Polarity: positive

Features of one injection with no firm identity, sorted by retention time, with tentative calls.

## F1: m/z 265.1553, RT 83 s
Top [50-100%]: 120.0810 [C8H10N+]
High [15-50%]: 122.0715, 86.0966 [C5H12N+], 70.0655 [C4H8N+], 84.0809 [C5H10N+], 72.0811 [C4H10N+], 129.1024 [C6H13N2O+]
Mid [4-15%]: 265.1542 [C14H21N2O3+ (precursor)], 84.0447 [C4H6NO+], 144.0479, 163.0282, 135.0038, 110.0713, 116.0710 [C5H10NO2+], 189.0649, 175.1194, 116.9865, 237.9068
Low [0-4%]: 135.8479, 195.9689, 147.1133, 62.0029, 71.0688
What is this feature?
[M+H]+ of C14H20N2O3; probably Phenylalanylvaline, CC(C)C(NC(=O)C(N)Cc1ccccc1)C(=O)O or a near isomer. Confidence 0.84.
Possible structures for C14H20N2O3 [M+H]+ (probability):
Phenylalanylvaline, CC(C)C(NC(=O)C(N)Cc1ccccc1)C(=O)O 0.84
other 0.16

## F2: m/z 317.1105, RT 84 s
Top [50-100%]: 70.0655 [C4H8N+], 188.0686 [C9H11NNaO2+], 86.0967 [C5H12N+], 152.0324 [C5H7NNaO3+], 317.1120 [C14H18N2NaO5+ (precursor)]
High [15-50%]: 84.0810 [C5H10N+], 216.1237, 129.1022 [C6H13N2O+], 72.0812 [C4H10N+], 157.0977 [C7H13N2O2+], 299.0995 [C14H16N2NaO4+], 147.1131 [C6H15N2O2+], 176.0922 [C7H14NO4+]
Mid [4-15%]: 110.0713, 217.1265, 185.0922 [C8H13N2O3+], 130.0865 [C6H12NO2+], 87.1002, 60.0448 [C2H6NO+], 229.1559, 69.0703 [C5H9+], 266.0343, 159.0653 [C7H11O4+], 74.0602 [C3H8NO+], 272.0890 [C13H15NNaO4+], 84.0446 [C4H6NO+], 120.0810 [C8H10N+], 116.0706 [C5H10NO2+]
Best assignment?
[M+Na]+ of C14H18N2O5; best candidate, uncertain: Glutamylphenylalanine, NC(CCC(=O)NC(Cc1ccccc1)C(=O)O)C(=O)O. Likely class: Carboxylic acids and derivatives. Confidence 0.65.
Possible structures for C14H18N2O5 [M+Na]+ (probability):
Glutamylphenylalanine, NC(CCC(=O)NC(Cc1ccccc1)C(=O)O)C(=O)O 0.65
other 0.35

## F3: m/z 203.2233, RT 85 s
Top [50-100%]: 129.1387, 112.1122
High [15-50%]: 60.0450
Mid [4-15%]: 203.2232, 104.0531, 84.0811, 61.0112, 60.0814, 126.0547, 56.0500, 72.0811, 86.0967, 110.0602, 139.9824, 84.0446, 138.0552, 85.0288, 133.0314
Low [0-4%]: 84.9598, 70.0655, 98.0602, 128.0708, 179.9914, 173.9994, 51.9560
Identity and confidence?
[M+H]+ of C10H26N4; best candidate, uncertain: Spermine, NCCCNCCCCNCCCN. Much of the strong signal is not assigned to this ion.

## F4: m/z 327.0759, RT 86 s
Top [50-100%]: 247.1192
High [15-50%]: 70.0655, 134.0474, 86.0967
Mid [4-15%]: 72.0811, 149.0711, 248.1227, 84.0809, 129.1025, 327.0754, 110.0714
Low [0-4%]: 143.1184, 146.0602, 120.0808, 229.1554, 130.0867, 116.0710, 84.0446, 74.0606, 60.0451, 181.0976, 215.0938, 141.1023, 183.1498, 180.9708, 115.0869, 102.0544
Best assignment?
Neutral losses: SO3 to 247.1192. Formula candidates: C12H15N4O5S+ (score 0.62, explains 92%). The first would be C12H14N4O5S as [M+H]+. If C12H15N4O5S+: fragment formulas: 247.1192 C12H15N4O2+, 149.0711 C8H9N2O+, 110.0714 C5H8N3+, 84.0809 C5H10N+, 72.0811 C4H10N+, 70.0655 C4H8N+.

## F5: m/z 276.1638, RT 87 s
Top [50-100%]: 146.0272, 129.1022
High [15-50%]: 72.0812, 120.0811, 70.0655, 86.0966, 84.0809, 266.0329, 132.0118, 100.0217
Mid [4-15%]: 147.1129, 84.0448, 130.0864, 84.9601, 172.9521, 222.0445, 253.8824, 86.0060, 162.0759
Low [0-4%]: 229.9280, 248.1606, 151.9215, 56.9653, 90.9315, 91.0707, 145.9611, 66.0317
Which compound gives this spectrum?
Small ions: 147.1129 C6H15N2O2+, 130.0864 C6H12NO2+, 86.0966 C5H12N+, 84.0809 C5H10N+, 84.0448 C4H6NO+, 72.0812 C4H10N+, 70.0655 C4H8N+. Possible markers: 86.0966 (leucine or isoleucine immonium), 84.0809 (lysine or pipecolate immonium), 70.0655 (proline immonium).

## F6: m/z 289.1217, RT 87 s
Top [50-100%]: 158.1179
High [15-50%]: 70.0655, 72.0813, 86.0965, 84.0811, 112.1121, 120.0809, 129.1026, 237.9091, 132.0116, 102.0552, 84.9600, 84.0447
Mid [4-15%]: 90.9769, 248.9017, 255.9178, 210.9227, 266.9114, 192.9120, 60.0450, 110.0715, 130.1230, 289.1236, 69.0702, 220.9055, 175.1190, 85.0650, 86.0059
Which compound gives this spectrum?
Small ions: 158.1179 C8H16NO2+, 129.1026 C6H13N2O+, 120.0809 C8H10N+, 112.1121 C7H14N+, 110.0715 C5H8N3+, 102.0552 C4H8NO2+, 86.0965 C5H12N+, 84.0811 C5H10N+, 84.0447 C4H6NO+, 72.0813 C4H10N+, 70.0655 C4H8N+, 60.0450 C2H6NO+. Possible markers: 120.0809 (phenylalanine immonium), 86.0965 (leucine or isoleucine immonium), 84.0811 (lysine or pipecolate immonium). Formula candidates: C12H21N2O4S+ (score 0.49, explains 72%).

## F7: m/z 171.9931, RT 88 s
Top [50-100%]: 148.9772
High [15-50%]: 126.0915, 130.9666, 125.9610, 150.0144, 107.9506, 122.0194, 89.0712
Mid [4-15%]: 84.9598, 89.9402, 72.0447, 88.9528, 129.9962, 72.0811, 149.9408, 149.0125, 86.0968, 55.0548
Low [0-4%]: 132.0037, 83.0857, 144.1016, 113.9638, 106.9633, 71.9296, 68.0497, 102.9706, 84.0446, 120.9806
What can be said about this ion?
Likely inorganic or metal-containing ion. Confidence 0.80.

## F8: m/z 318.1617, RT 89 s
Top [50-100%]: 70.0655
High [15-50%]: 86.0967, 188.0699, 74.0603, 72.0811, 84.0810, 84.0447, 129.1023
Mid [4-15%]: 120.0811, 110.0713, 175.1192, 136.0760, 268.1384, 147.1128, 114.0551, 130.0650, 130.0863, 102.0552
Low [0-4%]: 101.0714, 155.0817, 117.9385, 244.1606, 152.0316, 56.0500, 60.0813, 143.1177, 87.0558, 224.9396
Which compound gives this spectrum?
Small ions: 147.1128 C6H15N2O2+, 136.0760 C8H10NO+, 130.0863 C6H12NO2+, 130.0650 C9H8N+, 129.1023 C6H13N2O+, 120.0811 C8H10N+, 114.0551 C5H8NO2+, 110.0713 C5H8N3+, 86.0967 C5H12N+, 84.0810 C5H10N+, 84.0447 C4H6NO+, 74.0603 C3H8NO+, 72.0811 C4H10N+, 70.0655 C4H8N+. Possible markers: 86.0967 (leucine or isoleucine immonium), 84.0810 (lysine or pipecolate immonium), 84.0447 (glutamate or glutamine fragment).

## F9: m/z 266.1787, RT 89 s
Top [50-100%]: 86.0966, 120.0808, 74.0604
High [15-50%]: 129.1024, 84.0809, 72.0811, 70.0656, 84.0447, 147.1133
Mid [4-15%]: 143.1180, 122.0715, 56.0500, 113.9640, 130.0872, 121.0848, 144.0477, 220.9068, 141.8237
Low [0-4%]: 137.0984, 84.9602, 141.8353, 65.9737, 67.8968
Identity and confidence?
Small ions: 86.0966 C5H12N+, 74.0604 C3H8NO+, 72.0811 C4H10N+, 56.0500 C3H6N+. Possible markers: 86.0966 (leucine or isoleucine immonium). Formula candidates: C12H28NO3S+ (score 0.15, explains 65%).

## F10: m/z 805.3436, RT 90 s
Top [50-100%]: 129.1024 [C6H13N2O+]
High [15-50%]: 226.1191 [C10H16N3O3+], 84.0810 [C5H10N+], 213.0871, 70.0657 [C4H8N+]
Mid [4-15%]: 244.1285, 586.2304, 185.0938, 277.2362
Which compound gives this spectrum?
Likely formula C32H52N8O14S ([M+H]+, ion C32H53N8O14S+). Confidence 0.73.
Possible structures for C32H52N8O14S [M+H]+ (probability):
CSCCC(NC(=O)C(CC(=O)O)NC(=O)C1CCCN1C(=O)C(CCC(=O)O)NC(=O)C(CCCCN)NC(=O)C(N)CC(=O)O)C(=O)NC(C)C(=O)O (in silico) 0.07
CSCCC(NC(=O)C(CC(=O)O)NC(=O)C1CCCN1C(=O)C(CCCCN)NC(=O)C(CC(=O)O)NC(=O)C(CO)NC(C)=O)C(=O)NC(C)C(=O)O 0.06
other 0.87

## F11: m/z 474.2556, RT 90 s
Top [50-100%]: 86.0967 [C5H12N+], 70.0655 [C4H8N+], 72.0812 [C4H10N+]
High [15-50%]: 129.1024 [C6H13N2O+]
Mid [4-15%]: 228.1351 [C10H18N3O3+], 84.0446 [C4H6NO+], 84.0812 [C5H10N+], 130.0506 [C5H8NO3+], 247.1103, 286.1414, 242.1510 [C11H20N3O3+], 177.9339, 126.0919 [C7H12NO+], 71.0694, 67.9505, 88.0395 [C3H6NO2+], 101.0711 [C4H9N2O+], 159.0775 [C6H11N2O3+], 143.1179 [C7H15N2O+], 74.0602 [C3H8NO+], 271.0999, 57.8961, 118.1210, 63.9633
What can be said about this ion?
Likely formula C20H35N5O8 ([M+H]+, ion C20H36N5O8+). A better scan would help confirm this. Confidence 0.72.

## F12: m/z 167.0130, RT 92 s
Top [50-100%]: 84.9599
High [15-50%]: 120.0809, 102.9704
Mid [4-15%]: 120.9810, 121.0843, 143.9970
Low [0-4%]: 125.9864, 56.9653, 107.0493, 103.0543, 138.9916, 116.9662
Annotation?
Likely calcium adduct ion: CaC5H7N2O2+. Confidence 0.86.

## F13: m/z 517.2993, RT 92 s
Top [50-100%]: 86.0966 [C5H12N+], 254.1502 [C12H20N3O3+]
High [15-50%]: 70.0655 [C4H8N+], 147.0765 [C5H11N2O3+], 72.0812 [C4H10N+], 246.1458 [C10H20N3O4+], 272.1615 [C12H22N3O4+], 371.2299 [C17H31N4O5+]
Mid [4-15%]: 130.0504 [C5H8NO3+], 84.0446 [C4H6NO+], 84.0812 [C5H10N+], 343.2333 [C16H31N4O4+], 129.1026 [C6H13N2O+], 185.1656 [C10H21N2O+], 141.0660 [C6H9N2O2+], 215.1400 [C10H19N2O3+], 187.1079 [C8H15N2O3+], 60.0449 [C2H6NO+], 115.0891, 232.9508, 152.0568 [C5H6N5O+], 276.1300 [C9H18N5O5+], 136.0759 [C8H10NO+]
Low [0-4%]: 390.8227, 410.7054, 130.9197, 64.0268
Annotation?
Tentative composition C22H41N6O8+. Likely class: Carboxylic acids and derivatives. Confidence 0.73.

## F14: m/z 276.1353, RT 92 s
Top [50-100%]: 188.0709 [C11H10NO2+], 146.0273, 205.0977 [C11H13N2O2+]
High [15-50%]: 72.0812 [C4H10N+], 70.0655 [C4H8N+], 129.1024 [C6H13N2O+], 120.0810 [C8H10N+], 84.0810 [C5H10N+], 84.0447 [C4H6NO+], 86.0967 [C5H12N+], 132.0117
Mid [4-15%]: 110.0716 [C5H8N3+], 229.9292, 130.0864 [C6H12NO2+], 100.0218, 276.1354 [C14H18N3O3+ (precursor)], 146.0602 [C9H8NO+], 130.0654 [C9H8N+], 253.8801, 99.0557 [C4H7N2O+], 116.0709 [C5H10NO2+], 84.9599, 86.0059
What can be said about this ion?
[M+H]+ of C14H17N3O3; probably Alanyl-tryptophan, CC(N)C(=O)NC(Cc1c[nH]c2ccccc12)C(=O)O or a near isomer. Likely class: Carboxylic acids and derivatives. Confidence 0.76.
Possible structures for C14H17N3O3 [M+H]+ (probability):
Alanyl-tryptophan, CC(N)C(=O)NC(Cc1c[nH]c2ccccc12)C(=O)O 0.76
other 0.24

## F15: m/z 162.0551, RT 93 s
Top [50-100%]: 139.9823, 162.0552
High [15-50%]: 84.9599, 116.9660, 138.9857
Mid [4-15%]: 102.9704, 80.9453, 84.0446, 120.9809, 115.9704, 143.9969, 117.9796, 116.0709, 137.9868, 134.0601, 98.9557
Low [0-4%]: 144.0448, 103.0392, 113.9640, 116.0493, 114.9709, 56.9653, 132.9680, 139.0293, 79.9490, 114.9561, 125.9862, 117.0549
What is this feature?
Likely magnesium adduct ion: MgC3H12N3OS+. Confidence 0.56.

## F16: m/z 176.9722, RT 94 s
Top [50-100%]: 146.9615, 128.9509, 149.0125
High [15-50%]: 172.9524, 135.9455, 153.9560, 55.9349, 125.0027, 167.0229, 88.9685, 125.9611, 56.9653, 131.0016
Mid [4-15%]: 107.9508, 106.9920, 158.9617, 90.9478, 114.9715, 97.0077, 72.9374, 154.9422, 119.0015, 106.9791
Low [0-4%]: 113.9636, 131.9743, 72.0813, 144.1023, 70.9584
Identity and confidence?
Likely inorganic or metal-containing ion. Confidence 0.80.

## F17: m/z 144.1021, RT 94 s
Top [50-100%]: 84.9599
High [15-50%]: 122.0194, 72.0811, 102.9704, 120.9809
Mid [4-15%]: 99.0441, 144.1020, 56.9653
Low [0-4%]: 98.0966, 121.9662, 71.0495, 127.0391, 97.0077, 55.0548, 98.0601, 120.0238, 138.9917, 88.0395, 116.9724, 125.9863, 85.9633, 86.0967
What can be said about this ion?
Tentative composition C7H14NO2+. Much of the strong signal is not assigned to this ion.

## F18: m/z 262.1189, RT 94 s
Top [50-100%]: 188.0709 [C11H10NO2+]
High [15-50%]: 205.0974 [C11H13N2O2+], 132.0811 [C9H10N+], 86.0966 [C5H12N+], 216.1140 [C12H14N3O+], 85.0398 [C3H5N2O+]
Mid [4-15%]: 146.0603 [C9H8NO+], 130.0653 [C9H8N+], 70.0655 [C4H8N+], 132.1022, 84.0809 [C5H10N+], 84.0447 [C4H6NO+], 159.0926 [C10H11N2+], 262.1188 [C13H16N3O3+ (precursor)], 187.0867 [C11H11N2O+], 72.0812 [C4H10N+], 244.1073 [C13H14N3O2+], 189.0742
Low [0-4%]: 110.0714, 120.0812, 84.9602, 129.1024, 171.0924, 58.9881
Identity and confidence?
[M+H]+ of C13H15N3O3; probably Glycyl-tryptophan, NCC(=O)NC(Cc1c[nH]c2ccccc12)C(=O)O or a near isomer. Confidence 0.73.
Possible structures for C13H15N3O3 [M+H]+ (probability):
Glycyl-tryptophan, NCC(=O)NC(Cc1c[nH]c2ccccc12)C(=O)O 0.73
other 0.27

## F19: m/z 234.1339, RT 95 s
Top [50-100%]: 104.0707 [C4H10NO2+]
Mid [4-15%]: 216.1232 [C10H18NO4+], 234.1328 [C10H20NO5+ (precursor)], 202.1076 [C9H16NO4+], 88.0395 [C3H6NO2+], 184.0969 [C9H14NO3+], 86.0966 [C5H12N+], 193.9301, 72.0447 [C3H6NO+], 210.9509, 211.9415, 130.0503 [C5H8NO3+], 124.0759 [C7H10NO+], 85.0650 [C5H9O+], 146.1173 [C7H16NO2+], 198.1130 [C10H16NO3+]
Low [0-4%]: 173.1290, 103.0753, 90.0550, 84.9598, 116.0344, 95.0493, 188.9245, 142.0862, 84.0810, 188.0739, 87.0442, 60.0449
Identity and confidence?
[M+H]+ of C10H19NO5; best candidate, uncertain: Methyl pantothenate, COC(=O)CCNC(=O)C(O)C(C)(C)CO. Likely class: Carboxylic acids and derivatives. Confidence 0.63.
Possible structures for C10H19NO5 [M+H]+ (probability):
Methyl pantothenate, COC(=O)CCNC(=O)C(O)C(C)(C)CO 0.63
other 0.37
